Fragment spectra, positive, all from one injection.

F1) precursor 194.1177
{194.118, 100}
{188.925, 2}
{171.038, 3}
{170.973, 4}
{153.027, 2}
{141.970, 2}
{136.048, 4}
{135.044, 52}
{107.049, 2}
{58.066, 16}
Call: Tentatively (4-carboxyphenyl)methyl-trimethylazanium, C[N+](C)(C)Cc1ccc(C(=O)O)cc1 (C11H16NO2, [M]+). A better scan would help confirm this. Retention 0.1 min.
Possible structures for C11H16NO2 [M]+ (probability): (4-carboxyphenyl)methyl-trimethylazanium, C[N+](C)(C)Cc1ccc(C(=O)O)cc1 (0.62); (3-carboxyphenyl)methyl-trimethylazanium, C[N+](C)(C)Cc1cccc(C(=O)O)c1 (0.03); something else (0.35)
Peak assignments: 194.118: C11H16NO2+ precursor; 135.044: C8H7O2+; 107.049: C7H7O+; 58.066: C3H8N+

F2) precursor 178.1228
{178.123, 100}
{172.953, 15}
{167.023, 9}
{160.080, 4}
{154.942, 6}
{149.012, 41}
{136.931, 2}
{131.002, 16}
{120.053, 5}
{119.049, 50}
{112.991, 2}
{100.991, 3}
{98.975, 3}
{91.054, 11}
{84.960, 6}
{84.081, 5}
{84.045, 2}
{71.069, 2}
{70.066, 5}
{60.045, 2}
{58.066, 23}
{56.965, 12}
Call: Likely formula C11H15NO ([M+H]+, ion C11H16NO+). Retention 0.3 min.

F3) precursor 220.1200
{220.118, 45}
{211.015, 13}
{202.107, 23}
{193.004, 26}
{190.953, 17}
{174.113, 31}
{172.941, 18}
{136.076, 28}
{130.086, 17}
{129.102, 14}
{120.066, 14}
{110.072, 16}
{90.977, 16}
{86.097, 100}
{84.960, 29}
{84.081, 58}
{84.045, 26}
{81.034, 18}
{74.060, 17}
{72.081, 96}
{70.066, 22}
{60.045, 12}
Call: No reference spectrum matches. No confident formula. By mass alone: 120.066 C4H10NO3+, 86.097 C5H12N+, 84.081 C5H10N+, 84.045 C4H6NO+, 74.060 C3H8NO+, 72.081 C4H10N+, 70.066 C4H8N+, 60.045 C2H6NO+. Retention 0.3 min.

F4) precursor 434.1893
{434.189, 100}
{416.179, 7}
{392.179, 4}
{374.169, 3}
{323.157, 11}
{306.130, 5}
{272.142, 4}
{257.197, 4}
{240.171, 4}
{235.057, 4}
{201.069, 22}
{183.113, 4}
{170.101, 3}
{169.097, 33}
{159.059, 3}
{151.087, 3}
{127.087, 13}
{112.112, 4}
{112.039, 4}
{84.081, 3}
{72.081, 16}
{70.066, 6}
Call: Likely formula C17H31N5O4S2 ([M+H]+, ion C17H32N5O4S2+). Class: Carboxylic acids and derivatives. Retention 0.5 min.
Peak assignments: 434.189: C17H32N5O4S2+ precursor; 416.179: C17H30N5O3S2+; 392.179: C15H30N5O3S2+; 374.169: C15H28N5O2S2+; 323.157: C12H27N4O2S2+; 306.130: C12H24N3O2S2+; 272.142: C12H22N3O2S+; 257.197: C12H25N4O2+; 240.171: C12H22N3O2+; 183.113: C9H15N2O2+; 169.097: C8H13N2O2+; 159.059: C6H11N2OS+; 151.087: C8H11N2O+; 127.087: C6H11N2O+; 112.112: C7H14N+; 112.039: C5H6NO2+; 84.081: C5H10N+; 72.081: C4H10N+; 70.066: C4H8N+

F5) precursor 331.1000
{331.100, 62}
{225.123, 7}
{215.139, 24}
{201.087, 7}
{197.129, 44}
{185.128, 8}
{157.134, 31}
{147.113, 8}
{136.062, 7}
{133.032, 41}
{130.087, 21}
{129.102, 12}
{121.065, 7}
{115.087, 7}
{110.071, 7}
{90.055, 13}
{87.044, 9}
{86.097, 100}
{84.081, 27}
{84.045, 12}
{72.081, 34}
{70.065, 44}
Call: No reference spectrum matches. No confident formula. By mass alone: 115.087 C5H11N2O+, 90.055 C3H8NO2+, 87.044 C4H7O2+, 86.097 C5H12N+, 84.081 C5H10N+, 84.045 C4H6NO+, 72.081 C4H10N+, 70.065 C4H8N+. Retention 0.6 min.

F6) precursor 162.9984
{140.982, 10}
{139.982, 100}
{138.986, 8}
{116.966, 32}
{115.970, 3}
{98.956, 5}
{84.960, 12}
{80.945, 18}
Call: Reads as inorganic or metal-containing ion. Retention 0.6 min.

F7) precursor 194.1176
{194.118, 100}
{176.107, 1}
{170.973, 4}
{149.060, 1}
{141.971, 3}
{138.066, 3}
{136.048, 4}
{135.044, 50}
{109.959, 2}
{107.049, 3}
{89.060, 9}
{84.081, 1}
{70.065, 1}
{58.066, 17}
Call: Likely formula C11H16NO2 ([M]+, ion C11H16NO2+). Retention 0.6 min.
Possible structures for C11H16NO2 [M]+ (probability): (4-carboxyphenyl)methyl-trimethylazanium, C[N+](C)(C)Cc1ccc(C(=O)O)cc1 (0.55); (3-carboxyphenyl)methyl-trimethylazanium, C[N+](C)(C)Cc1cccc(C(=O)O)c1 (0.06); something else (0.39)
Peak assignments: 194.118: C11H16NO2+ precursor; 135.044: C8H7O2+; 107.049: C7H7O+; 58.066: C3H8N+

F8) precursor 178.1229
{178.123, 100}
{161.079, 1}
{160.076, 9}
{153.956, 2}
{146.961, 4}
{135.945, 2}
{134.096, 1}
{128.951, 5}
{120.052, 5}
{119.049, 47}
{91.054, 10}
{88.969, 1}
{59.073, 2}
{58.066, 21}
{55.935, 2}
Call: The ion is C11H16NO+. A better scan would help confirm this. Retention 0.6 min.
Possible structures for C11H16NO [M]+ (probability): (2-formylphenyl)methyl-trimethylazanium, C[N+](C)(C)Cc1ccccc1C=O (0.34); (3-formylphenyl)methyl-trimethylazanium, C[N+](C)(C)Cc1cccc(C=O)c1 (0.17); trimethyl(phenacyl)azanium, C[N+](C)(C)CC(=O)c1ccccc1 (0.07); (4-formylphenyl)methyl-trimethylazanium, C[N+](C)(C)Cc1ccc(C=O)cc1 (0.05); something else (0.37)
Peak assignments: 178.123: C11H16NO+ precursor; 119.049: C8H7O+; 91.054: C7H7+; 58.066: C3H8N+

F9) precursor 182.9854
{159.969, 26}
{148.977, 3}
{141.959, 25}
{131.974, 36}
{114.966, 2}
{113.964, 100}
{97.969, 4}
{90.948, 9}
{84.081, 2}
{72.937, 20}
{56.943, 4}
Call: Reads as inorganic or metal-containing ion. Retention 0.6 min.

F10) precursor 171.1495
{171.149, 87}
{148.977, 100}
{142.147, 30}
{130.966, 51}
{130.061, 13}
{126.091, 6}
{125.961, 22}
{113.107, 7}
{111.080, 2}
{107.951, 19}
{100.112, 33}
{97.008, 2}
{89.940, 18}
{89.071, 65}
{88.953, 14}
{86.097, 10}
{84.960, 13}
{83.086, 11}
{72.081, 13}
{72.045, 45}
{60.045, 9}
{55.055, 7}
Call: Tentative composition C9H19N2O+. Retention 0.7 min.

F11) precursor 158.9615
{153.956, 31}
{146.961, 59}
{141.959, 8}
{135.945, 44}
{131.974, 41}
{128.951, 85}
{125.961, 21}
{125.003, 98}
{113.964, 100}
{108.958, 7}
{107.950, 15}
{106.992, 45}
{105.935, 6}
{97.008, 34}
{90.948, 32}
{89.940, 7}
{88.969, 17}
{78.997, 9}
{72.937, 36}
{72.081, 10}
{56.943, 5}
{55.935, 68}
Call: Reads as inorganic or metal-containing ion. Retention 0.7 min.

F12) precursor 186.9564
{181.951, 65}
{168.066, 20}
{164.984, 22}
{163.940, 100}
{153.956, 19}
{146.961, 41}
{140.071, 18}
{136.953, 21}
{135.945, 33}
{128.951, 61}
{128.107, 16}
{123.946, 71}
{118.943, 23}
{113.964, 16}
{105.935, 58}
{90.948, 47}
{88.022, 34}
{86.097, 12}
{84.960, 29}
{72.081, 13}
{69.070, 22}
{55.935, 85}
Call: Reads as inorganic or metal-containing ion. Retention 0.7 min.

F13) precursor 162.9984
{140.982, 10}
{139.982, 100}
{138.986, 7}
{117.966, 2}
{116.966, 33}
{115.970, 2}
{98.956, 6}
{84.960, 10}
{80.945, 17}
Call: Reads as inorganic or metal-containing ion. Retention 0.8 min.

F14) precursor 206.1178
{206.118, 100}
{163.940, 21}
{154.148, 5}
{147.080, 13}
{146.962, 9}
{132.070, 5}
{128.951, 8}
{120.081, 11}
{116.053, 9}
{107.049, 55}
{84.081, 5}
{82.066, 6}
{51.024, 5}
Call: Likely formula C12H15NO2 ([M+H]+, ion C12H16NO2+). Retention 0.8 min.
Peak assignments: 206.118: C12H16NO2+ precursor; 147.080: C10H11O+; 120.081: C8H10N+; 107.049: C7H7O+; 84.081: C5H10N+; 82.066: C5H8N+; 51.024: C4H3+

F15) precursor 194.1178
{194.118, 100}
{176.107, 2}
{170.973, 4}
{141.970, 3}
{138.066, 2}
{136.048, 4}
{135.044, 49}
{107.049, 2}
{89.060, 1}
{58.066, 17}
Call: Likely formula C11H16NO2 ([M]+, ion C11H16NO2+). Retention 0.8 min.
Possible structures for C11H16NO2 [M]+ (probability): (4-carboxyphenyl)methyl-trimethylazanium, C[N+](C)(C)Cc1ccc(C(=O)O)cc1 (0.56); (3-carboxyphenyl)methyl-trimethylazanium, C[N+](C)(C)Cc1cccc(C(=O)O)c1 (0.06); something else (0.38)
Peak assignments: 194.118: C11H16NO2+ precursor; 176.107: C11H14NO+; 135.044: C8H7O2+; 107.049: C7H7O+; 58.066: C3H8N+

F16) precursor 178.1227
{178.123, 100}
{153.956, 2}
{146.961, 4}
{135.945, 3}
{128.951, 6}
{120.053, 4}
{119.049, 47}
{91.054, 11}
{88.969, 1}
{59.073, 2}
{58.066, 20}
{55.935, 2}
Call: Likely trimethyl(phenacyl)azanium, C[N+](C)(C)CC(=O)c1ccccc1 (C11H16NO, [M]+). A better scan would help confirm this. Retention 0.8 min.
Possible structures for C11H16NO [M]+ (probability): trimethyl(phenacyl)azanium, C[N+](C)(C)CC(=O)c1ccccc1 (0.72); something else (0.28)
Peak assignments: 178.123: C11H16NO+ precursor; 119.049: C8H7O+ from *CC(=O)c1ccccc1; 91.054: C7H7+; 58.066: C3H8N+ dimethyliminium

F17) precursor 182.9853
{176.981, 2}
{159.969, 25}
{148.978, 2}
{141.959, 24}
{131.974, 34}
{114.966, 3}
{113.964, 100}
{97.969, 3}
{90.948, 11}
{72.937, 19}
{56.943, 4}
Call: Reads as inorganic or metal-containing ion. Retention 0.8 min.

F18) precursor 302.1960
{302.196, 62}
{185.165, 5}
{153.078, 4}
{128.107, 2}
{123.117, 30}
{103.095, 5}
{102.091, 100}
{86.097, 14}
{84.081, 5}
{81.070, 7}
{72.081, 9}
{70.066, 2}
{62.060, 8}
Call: Tentative composition C15H28NO5+. Retention 0.8 min.
Possible structures for C15H27NO5 [M+H]+ (probability): CC1(C)CC(OC(=O)CCC(=O)O)CC(C)(C)N1CCO (0.18); CCON1C(C)(C)CC(OC(=O)CCC(=O)O)CC1(C)C (0.05); something else (0.77)
Peak assignments: 302.196: C15H28NO5+ precursor; 123.117: C9H15+; 102.091: C5H12NO+; 86.097: C5H12N+; 84.081: C5H10N+; 81.070: C6H9+; 72.081: C4H10N+; 62.060: C2H8NO+

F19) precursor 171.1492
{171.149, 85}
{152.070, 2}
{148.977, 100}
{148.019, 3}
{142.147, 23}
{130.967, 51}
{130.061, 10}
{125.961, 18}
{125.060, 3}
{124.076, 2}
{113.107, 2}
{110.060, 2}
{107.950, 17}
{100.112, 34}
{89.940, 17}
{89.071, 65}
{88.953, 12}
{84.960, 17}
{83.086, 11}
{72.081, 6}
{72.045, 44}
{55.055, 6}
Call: Tentative composition C9H19N2O+. Retention 0.8 min.

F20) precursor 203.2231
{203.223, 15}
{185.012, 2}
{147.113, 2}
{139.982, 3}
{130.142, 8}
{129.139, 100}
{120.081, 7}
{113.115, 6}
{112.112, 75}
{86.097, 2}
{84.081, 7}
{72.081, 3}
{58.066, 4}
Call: Likely formula C10H26N4 ([M+H]+, ion C10H27N4+). Class: Organonitrogen compounds. A better scan would help confirm this. Retention 0.9 min.
Possible structures for C10H26N4 [M+H]+ (probability): Spermine, NCCCNCCCCNCCCN (0.30); Thermospermine, NCCCCNCCCNCCCN (0.10); something else (0.60)
Peak assignments: 203.223: C10H27N4+ precursor; 129.139: C7H17N2+; 84.081: C5H10N+

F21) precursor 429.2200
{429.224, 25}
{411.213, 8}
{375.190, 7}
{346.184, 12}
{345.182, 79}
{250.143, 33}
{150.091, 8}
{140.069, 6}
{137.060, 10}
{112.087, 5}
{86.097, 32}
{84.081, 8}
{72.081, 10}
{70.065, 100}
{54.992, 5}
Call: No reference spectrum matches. Tentative formulas, best first: C20H33N2O8+ (88% of fragment height). By mass alone: 86.097 C5H12N+, 84.081 C5H10N+, 72.081 C4H10N+, 70.065 C4H8N+. Retention 0.9 min.

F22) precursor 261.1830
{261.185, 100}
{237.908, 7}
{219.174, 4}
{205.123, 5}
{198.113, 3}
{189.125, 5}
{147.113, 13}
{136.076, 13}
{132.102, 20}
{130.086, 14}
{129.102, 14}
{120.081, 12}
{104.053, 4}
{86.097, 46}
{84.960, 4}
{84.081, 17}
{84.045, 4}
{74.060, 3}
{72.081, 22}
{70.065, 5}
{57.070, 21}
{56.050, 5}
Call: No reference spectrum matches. No confident formula. By mass alone: 86.097 C5H12N+, 84.081 C5H10N+, 84.045 C4H6NO+, 74.060 C3H8NO+, 72.081 C4H10N+, 70.065 C4H8N+, 57.070 C4H9+, 56.050 C3H6N+. Retention 0.9 min.

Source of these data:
Organism: Mus musculus
Instrument: Q Exactive
Preparation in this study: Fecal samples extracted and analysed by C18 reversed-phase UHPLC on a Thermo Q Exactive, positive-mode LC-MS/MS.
This injection: method: C18 RP UHPLC, Q Exactive, positive mode; latitude and longitude as deposited: 42.06 N, 87.67 W; material: feces; strain: C57BL/6N; treatment: control (no sleep disruption); medium: high-fat diet; time: day 4 of sleep disruption
Data set: ONR MouseStudy
